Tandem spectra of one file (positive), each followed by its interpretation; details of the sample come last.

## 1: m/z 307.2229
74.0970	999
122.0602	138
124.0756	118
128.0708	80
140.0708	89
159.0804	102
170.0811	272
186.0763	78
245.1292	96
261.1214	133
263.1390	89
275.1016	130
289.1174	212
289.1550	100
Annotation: Small ions: 74.0970 C4H12N+. Retention time: 1.7 min.

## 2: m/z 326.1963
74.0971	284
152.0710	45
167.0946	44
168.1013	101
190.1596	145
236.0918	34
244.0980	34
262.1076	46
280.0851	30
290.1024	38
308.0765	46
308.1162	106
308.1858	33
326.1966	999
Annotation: Tentative composition C17H28NO5+. Another ion of the same compound would help confirm this. Estimated probability 0.66. Retention time: 1.7 min.
Fragment ions: 326.1966 = C17H28NO5+ precursor; 308.1858 = C17H26NO4+ (H2O lost); 190.1596 = C13H20N+ (C4H8O5 lost); 167.0946 = C9H13NO2+•; 152.0710 = C8H10NO2+ (C9H18O3 lost); 74.0971 = C4H12N+

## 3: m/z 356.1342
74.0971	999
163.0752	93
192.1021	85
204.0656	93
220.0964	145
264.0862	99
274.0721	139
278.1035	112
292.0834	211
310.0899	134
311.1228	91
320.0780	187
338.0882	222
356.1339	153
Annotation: Tentative composition C16H22NO8+. Estimated probability 0.66. Retention time: 1.7 min.
Fragment ions: 356.1339 = C16H22NO8+ precursor; 292.0834 = C14H14NO6+ (C2H8O2 lost); 278.1035 = C14H16NO5+ (C2H6O3 lost); 274.0721 = C14H12NO5+ (C2H10O3 lost); 204.0656 = C11H10NO3+ (C5H12O5 lost); 192.1021 = C11H14NO2+ (C5H8O6 lost); 163.0752 = C10H11O2+ (C6H11NO6 lost); 74.0971 = C4H12N+

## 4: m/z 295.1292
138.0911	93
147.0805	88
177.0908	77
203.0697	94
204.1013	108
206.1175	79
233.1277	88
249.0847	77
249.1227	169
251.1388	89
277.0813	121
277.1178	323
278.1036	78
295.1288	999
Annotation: Likely formula C14H18N2O5 ([M+H]+, ion C14H19N2O5+). Estimated probability 0.87. Retention time: 1.7 min.
Fragment ions: 295.1288 = C14H19N2O5+ precursor; 278.1036 = C14H16NO5+ (NH3 lost); 206.1175 = C12H16NO2+ (C2H3NO3 lost); 177.0908 = C11H13O2+ (C3H6N2O3 lost); 147.0805 = C10H11O+ (C4H8N2O4 lost); 138.0911 = C8H12NO+ (C6H7NO4 lost)

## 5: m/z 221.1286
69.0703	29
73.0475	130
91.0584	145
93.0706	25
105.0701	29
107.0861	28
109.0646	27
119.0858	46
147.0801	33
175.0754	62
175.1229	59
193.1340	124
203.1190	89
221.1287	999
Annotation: The ion is C12H17N2O2+. Estimated probability 0.98. Retention time: 1.7 min.
Fragment ions: 221.1287 = C12H17N2O2+ precursor; 203.1190 = C12H15N2O+ (H2O lost); 193.1340 = C11H17N2O+ (CO lost); 175.1229 = C11H15N2+ (CH2O2 lost); 175.0754 = C11H11O2+ (CH6N2 lost); 147.0801 = C10H11O+ (C2H6N2O lost); 119.0858 = C9H11+ (C3H6N2O2 lost); 109.0646 = C7H9O+ (C5H8N2O lost); 107.0861 = C8H11+ (C4H6N2O2 lost); 105.0701 = C8H9+ (C4H8N2O2 lost); 93.0706 = C7H9+ (C5H8N2O2 lost); 69.0703 = C5H9+ (C7H8N2O2 lost)

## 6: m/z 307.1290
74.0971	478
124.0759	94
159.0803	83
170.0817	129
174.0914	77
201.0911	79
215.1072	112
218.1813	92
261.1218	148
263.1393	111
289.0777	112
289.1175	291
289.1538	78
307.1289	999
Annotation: Likely formula C15H18N2O5 ([M+H]+, ion C15H19N2O5+). Estimated probability 0.75. Retention time: 1.7 min.
Fragment ions: 307.1289 = C15H19N2O5+ precursor; 263.1393 = C14H19N2O3+ (CO2 lost); 215.1072 = C14H15O2+ (CH4N2O3 lost); 201.0911 = C13H13O2+ (C2H6N2O3 lost); 174.0914 = C11H12NO+ (C4H7NO4 lost); 170.0817 = C8H12NO3+ (C7H7NO2 lost); 159.0803 = C11H11O+ (C4H8N2O4 lost); 124.0759 = C7H10NO+ (C8H9NO4 lost); 74.0971 = C4H12N+

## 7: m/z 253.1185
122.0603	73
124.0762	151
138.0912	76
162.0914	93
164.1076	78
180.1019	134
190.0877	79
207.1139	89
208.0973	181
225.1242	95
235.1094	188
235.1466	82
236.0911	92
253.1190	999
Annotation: Likely formula C12H16N2O4 ([M+H]+, ion C12H17N2O4+). Estimated probability 0.72. Retention time: 1.7 min.
Fragment ions: 253.1190 = C12H17N2O4+ precursor; 235.1094 = C12H15N2O3+ (H2O lost); 225.1242 = C11H17N2O3+ (CO lost); 208.0973 = C11H14NO3+ (CH3NO lost); 207.1139 = C11H15N2O2+ (CH2O2 lost); 190.0877 = C11H12NO2+ (CH5NO2 lost); 180.1019 = C10H14NO2+ (C2H3NO2 lost); 164.1076 = C10H14NO+ (C2H3NO3 lost); 162.0914 = C10H12NO+ (C2H5NO3 lost); 138.0912 = C8H12NO+ (C4H5NO3 lost); 124.0762 = C7H10NO+ (C5H7NO3 lost); 122.0603 = C7H8NO+ (C5H9NO3 lost)
Ranked candidates for C12H16N2O4 [M+H]+: 3-[4-(2,5-dioxopyrrolidin-3-yl)butyl]pyrrolidine-2,5-dione, O=C1CC(CCCCC2CC(=O)NC2=O)C(=O)N1 19%; 3-[2-(2,6-dioxopiperidin-3-yl)ethyl]piperidine-2,6-dione, O=C1CCC(CCC2CCC(=O)NC2=O)C(=O)N1 7%; CCC1(C2=CC(O)CCC2)C(=O)NC(=O)NC1=O 4%; 4-[2-(2,6-dioxopiperidin-4-yl)ethyl]piperidine-2,6-dione, O=C1CC(CCC2CC(=O)NC(=O)C2)CC(=O)N1 3%; something else 67%

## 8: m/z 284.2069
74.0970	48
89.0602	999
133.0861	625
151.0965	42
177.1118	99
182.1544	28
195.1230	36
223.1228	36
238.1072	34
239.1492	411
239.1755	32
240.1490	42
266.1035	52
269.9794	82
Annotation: Tentatively 3,6,9,12,15-Pentaoxaheptadecan-1-ol, CCOCCOCCOCCOCCOCCO (C12H26O6, [M+NH4]+). Estimated probability 0.53. Retention time: 1.8 min.
Fragment ions: 239.1492 = C10H23O6+ (C2H7N lost); 151.0965 = C6H15O4+ (C6H15NO2 lost); 133.0861 = C6H13O3+ (C6H17NO3 lost); 89.0602 = C4H9O2+ (C8H21NO4 lost)
Ranked candidates for C12H26O6 [M+NH4]+: 3,6,9,12,15-Pentaoxaheptadecan-1-ol, CCOCCOCCOCCOCCOCCO 53%; something else 47%

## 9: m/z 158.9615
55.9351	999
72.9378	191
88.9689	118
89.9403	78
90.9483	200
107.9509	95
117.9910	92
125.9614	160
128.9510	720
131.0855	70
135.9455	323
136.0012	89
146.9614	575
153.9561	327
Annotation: Reads as inorganic or metal-containing ion. Estimated probability 0.80. Retention time: 1.8 min.

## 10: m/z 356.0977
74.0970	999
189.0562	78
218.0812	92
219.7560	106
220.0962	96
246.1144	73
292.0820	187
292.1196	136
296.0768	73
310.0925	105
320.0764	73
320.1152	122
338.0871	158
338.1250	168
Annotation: Tentative composition C15H18NO9+. Estimated probability 0.63. Retention time: 1.8 min.
Fragment ions: 338.0871 = C15H16NO8+ (H2O lost); 310.0925 = C14H16NO7+ (CH2O2 lost); 296.0768 = C13H14NO7+ (C2H4O2 lost); 292.0820 = C14H14NO6+ (CH2O2 + H2O lost); 218.0812 = C12H12NO3+ (C3H6O6 lost); 189.0562 = C11H9O3+ (C4H9NO6 lost); 74.0970 = C4H12N+

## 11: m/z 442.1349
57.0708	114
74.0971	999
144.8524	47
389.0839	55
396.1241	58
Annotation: Small ions: 74.0971 C4H12N+. Ranked ion formulas (unconfirmed): C19H24NO11+ (49% of fragment height). Retention time: 1.8 min.

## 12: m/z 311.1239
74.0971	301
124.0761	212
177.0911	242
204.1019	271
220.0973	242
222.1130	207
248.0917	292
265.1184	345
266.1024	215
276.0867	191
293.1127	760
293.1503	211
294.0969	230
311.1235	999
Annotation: The ion is C14H19N2O6+. Estimated probability 0.98. Retention time: 1.8 min.
Fragment ions: 311.1235 = C14H19N2O6+ precursor; 276.0867 = C14H14NO5+ (H2O + NH3 lost); 266.1024 = C13H16NO5+ (CH3NO lost); 265.1184 = C13H17N2O4+ (CH2O2 lost); 248.0917 = C13H14NO4+ (CH5NO2 lost); 222.1130 = C12H16NO3+ (C2H3NO3 lost); 220.0973 = C12H14NO3+ (C2H5NO3 lost); 204.1019 = C12H14NO2+ (C2H5NO4 lost); 177.0911 = C11H13O2+ (C3H6N2O4 lost); 124.0761 = C7H10NO+ (C7H9NO5 lost); 74.0971 = C4H12N+

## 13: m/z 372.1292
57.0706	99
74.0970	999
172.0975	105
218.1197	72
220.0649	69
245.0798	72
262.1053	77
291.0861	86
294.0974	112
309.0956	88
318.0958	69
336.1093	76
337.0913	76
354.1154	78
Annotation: Tentative composition C16H22NO9+. Estimated probability 0.73. Retention time: 1.8 min.
Fragment ions: 336.1093 = C16H18NO7+ (2 H2O lost); 294.0974 = C14H16NO6+ (C2H6O3 lost); 172.0975 = C8H14NO3+; 74.0970 = C4H12N+; 57.0706 = C4H9+
Ranked candidates for C16H21NO9 [M+H]+: O=C(O)c1cc(NCCC2OC(CO)C(O)C(O)C2O)cc(C(=O)O)c1 17%; something else 83%

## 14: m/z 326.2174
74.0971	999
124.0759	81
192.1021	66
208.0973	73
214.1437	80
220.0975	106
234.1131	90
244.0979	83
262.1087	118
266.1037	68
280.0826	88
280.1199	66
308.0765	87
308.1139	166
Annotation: Small ions: 124.0759 C7H10NO+, 74.0971 C4H12N+. Ranked ion formulas (unconfirmed): C14H32NO7+ (32% of fragment height). Retention time: 1.9 min.

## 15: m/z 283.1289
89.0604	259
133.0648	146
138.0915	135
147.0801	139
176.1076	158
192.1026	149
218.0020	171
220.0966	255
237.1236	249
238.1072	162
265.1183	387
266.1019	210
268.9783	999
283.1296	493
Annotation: Tentative composition C13H19N2O5+. Estimated probability 0.55. Retention time: 1.9 min.
Fragment ions: 283.1296 = C13H19N2O5+ precursor; 265.1183 = C13H17N2O4+ (H2O lost); 238.1072 = C12H16NO4+ (CH3NO lost); 237.1236 = C12H17N2O3+ (CH2O2 lost); 220.0966 = C12H14NO3+ (CH5NO2 lost); 192.1026 = C11H14NO2+ (C2H5NO3 lost); 176.1076 = C11H14NO+ (C2H5NO4 lost); 147.0801 = C10H11O+ (C3H8N2O4 lost); 138.0915 = C8H12NO+ (C5H7NO4 lost); 133.0648 = C9H9O+ (C4H10N2O4 lost); 89.0604 = C4H9O2+ (C9H10N2O3 lost)

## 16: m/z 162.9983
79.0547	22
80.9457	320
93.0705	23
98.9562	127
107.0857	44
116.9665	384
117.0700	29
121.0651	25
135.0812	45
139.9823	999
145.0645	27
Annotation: Reads as inorganic or metal-containing ion. Estimated probability 0.80. Retention time: 1.9 min.

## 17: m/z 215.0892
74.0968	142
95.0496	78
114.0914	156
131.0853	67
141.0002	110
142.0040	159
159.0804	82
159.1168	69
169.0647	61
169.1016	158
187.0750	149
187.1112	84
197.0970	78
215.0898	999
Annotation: The ion is C8H16NaO5+. Another ion of the same compound would help confirm this. Retention time: 2.0 min.

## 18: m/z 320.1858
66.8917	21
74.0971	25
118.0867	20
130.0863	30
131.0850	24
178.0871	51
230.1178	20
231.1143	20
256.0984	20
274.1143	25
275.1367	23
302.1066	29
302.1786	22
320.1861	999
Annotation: Likely formula C18H25NO4 ([M+H]+, ion C18H26NO4+). Estimated probability 0.76. Retention time: 2.0 min.
Fragment ions: 320.1861 = C18H26NO4+ precursor; 230.1178 = C14H16NO2+ (C4H10O2 lost); 178.0871 = C10H12NO2+ (C8H14O2 lost); 130.0863 = C6H12NO2+ (C12H14O2 lost); 118.0867 = C5H12NO2+; 74.0971 = C4H12N+

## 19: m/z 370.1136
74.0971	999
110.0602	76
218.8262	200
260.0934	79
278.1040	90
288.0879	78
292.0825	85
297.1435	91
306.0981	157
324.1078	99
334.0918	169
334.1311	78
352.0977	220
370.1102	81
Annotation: Tentative composition C16H20NO9+. Estimated probability 0.84. Retention time: 2.0 min.
Fragment ions: 370.1102 = C16H20NO9+ precursor; 324.1078 = C15H18NO7+ (CH2O2 lost); 306.0981 = C15H16NO6+ (CH2O2 + H2O lost); 292.0825 = C14H14NO6+ (C2H6O3 lost); 288.0879 = C15H14NO5+ (CH6O4 lost); 278.1040 = C14H16NO5+ (C2H4O4 lost); 260.0934 = C14H14NO4+ (C2H6O5 lost); 110.0602 = C6H8NO+; 74.0971 = C4H12N+

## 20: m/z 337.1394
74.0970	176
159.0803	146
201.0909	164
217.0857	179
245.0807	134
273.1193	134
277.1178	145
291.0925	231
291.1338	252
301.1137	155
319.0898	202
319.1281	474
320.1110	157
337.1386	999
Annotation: Tentative composition C16H21N2O6+. A better scan would help confirm this. Retention time: 2.0 min.

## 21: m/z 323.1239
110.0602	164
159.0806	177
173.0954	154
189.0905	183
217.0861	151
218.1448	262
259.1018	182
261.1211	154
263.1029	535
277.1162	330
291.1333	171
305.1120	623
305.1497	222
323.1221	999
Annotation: Losses from the precursor: C2H4O2 to 263.1029. Small ions: 159.0806 C11H11O+, 110.0602 C6H8NO+. Retention time: 2.1 min.

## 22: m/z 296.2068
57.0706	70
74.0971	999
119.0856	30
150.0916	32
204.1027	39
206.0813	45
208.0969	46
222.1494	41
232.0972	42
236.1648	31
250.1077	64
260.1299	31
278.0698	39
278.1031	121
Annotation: Small ions: 74.0971 C4H12N+. Ranked ion formulas (unconfirmed): C13H30NO6+ (40% of fragment height). Retention time: 2.1 min.

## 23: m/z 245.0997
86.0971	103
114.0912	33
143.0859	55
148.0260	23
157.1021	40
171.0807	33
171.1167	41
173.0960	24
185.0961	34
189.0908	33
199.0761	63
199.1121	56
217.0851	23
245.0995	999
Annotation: Small ions: 157.1021 C12H13+, 143.0859 C11H11+, 86.0971 C5H12N+. Retention time: 2.1 min.

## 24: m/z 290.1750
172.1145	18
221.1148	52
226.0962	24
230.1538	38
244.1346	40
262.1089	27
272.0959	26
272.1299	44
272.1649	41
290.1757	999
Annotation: Tentative composition C17H24NO3+. Retention time: 2.1 min.

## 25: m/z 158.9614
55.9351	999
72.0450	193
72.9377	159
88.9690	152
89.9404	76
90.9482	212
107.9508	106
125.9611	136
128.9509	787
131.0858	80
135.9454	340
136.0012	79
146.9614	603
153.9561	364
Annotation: Reads as inorganic or metal-containing ion. Estimated probability 0.80. Retention time: 2.1 min.

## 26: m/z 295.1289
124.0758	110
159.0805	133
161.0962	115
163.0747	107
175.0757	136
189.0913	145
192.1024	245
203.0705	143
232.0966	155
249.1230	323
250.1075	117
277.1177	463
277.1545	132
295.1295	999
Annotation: Likely formula C14H18N2O5 ([M+H]+, ion C14H19N2O5+). Estimated probability 0.72. Retention time: 2.1 min.
Fragment ions: 295.1295 = C14H19N2O5+ precursor; 250.1075 = C13H16NO4+ (CH3NO lost); 232.0966 = C13H14NO3+ (CH5NO2 lost); 203.0705 = C12H11O3+ (C2H8N2O2 lost); 192.1024 = C11H14NO2+ (C3H5NO3 lost); 189.0913 = C12H13O2+ (C2H6N2O3 lost); 175.0757 = C11H11O2+ (C3H8N2O3 lost); 161.0962 = C11H13O+ (C3H6N2O4 lost); 159.0805 = C11H11O+ (C3H8N2O4 lost); 124.0758 = C7H10NO+ (C7H9NO4 lost)
Ranked candidates for C14H18N2O5 [M+H]+: NC(=O)CCC(NC(Cc1ccccc1)C(=O)O)C(=O)O 7%; NC(=O)CCC(C(=O)O)N1C(=O)C2C3CCC(C3)C2C1=O 4%; something else 89%

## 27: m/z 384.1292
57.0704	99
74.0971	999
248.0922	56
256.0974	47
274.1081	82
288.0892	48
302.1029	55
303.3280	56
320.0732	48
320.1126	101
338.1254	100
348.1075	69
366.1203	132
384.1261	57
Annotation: Tentative composition C17H22NO9+. A better scan would help confirm this. Estimated probability 0.81. Retention time: 2.2 min.
Fragment ions: 384.1261 = C17H22NO9+ precursor; 366.1203 = C17H20NO8+ (H2O lost); 338.1254 = C16H20NO7+ (CH2O2 lost); 302.1029 = C16H16NO5+ (CH6O4 lost); 274.1081 = C15H16NO4+ (C2H6O5 lost); 256.0974 = C15H14NO3+ (C2H8O6 lost); 248.0922 = C13H14NO4+ (C4H8O5 lost); 74.0971 = C4H12N+; 57.0704 = C4H9+

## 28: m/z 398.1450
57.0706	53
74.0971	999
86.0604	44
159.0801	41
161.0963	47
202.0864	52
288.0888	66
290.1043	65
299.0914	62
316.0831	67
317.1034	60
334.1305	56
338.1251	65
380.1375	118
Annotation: Tentative composition C18H24NO9+. A better scan would help confirm this. Estimated probability 0.76. Retention time: 2.2 min.
Fragment ions: 338.1251 = C16H20NO7+ (C2H4O2 lost); 334.1305 = C17H20NO6+ (CH2O2 + H2O lost); 317.1034 = C17H17O6+ (CH7NO3 lost); 316.0831 = C16H14NO6+ (C2H10O3 lost); 299.0914 = C17H15O5+ (CH9NO4 lost); 202.0864 = C12H12NO2+ (C6H12O7 lost); 161.0963 = C11H13O+; 159.0801 = C11H11O+; 86.0604 = C4H8NO+; 74.0971 = C4H12N+; 57.0706 = C4H9+

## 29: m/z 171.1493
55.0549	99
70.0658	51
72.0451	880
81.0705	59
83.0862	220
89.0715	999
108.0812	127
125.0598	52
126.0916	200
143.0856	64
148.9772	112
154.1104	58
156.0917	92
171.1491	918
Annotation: Tentatively 3-Cyclohexyl-1,1-dimethylurea, CN(C)C(=O)NC1CCCCC1 (C9H18N2O, [M+H]+). Estimated probability 0.63. Retention time: 2.2 min.
Fragment ions: 171.1491 = C9H19N2O+ precursor; 126.0916 = C7H12NO+ (C2H7N lost); 108.0812 = C7H10N+ (C2H9NO lost); 89.0715 = C3H9N2O+ (C6H10 lost); 83.0862 = C6H11+ (C3H8N2O lost); 81.0705 = C6H9+ (C3H10N2O lost); 72.0451 = C3H6NO+ (C6H13N lost); 70.0658 = C4H8N+ (C5H11NO lost); 55.0549 = C4H7+ (C5H12N2O lost)
Ranked candidates for C9H18N2O [M+H]+: 3-Cyclohexyl-1,1-dimethylurea, CN(C)C(=O)NC1CCCCC1 63%; something else 37%

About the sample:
Source given for the study: environmental samples
MS platform: Q Exactive HF
Preparation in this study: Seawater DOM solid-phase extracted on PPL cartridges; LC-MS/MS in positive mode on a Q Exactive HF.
Sample metadata: method: LC-MS/MS positive mode, Q Exactive HF; material: seawater dissolved organic matter; setting: ocean cast 33; extract: PPL solid-phase extraction
Dataset: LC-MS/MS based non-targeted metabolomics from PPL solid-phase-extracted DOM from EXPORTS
Keywords: DOM, LC-MS/MS
MassIVE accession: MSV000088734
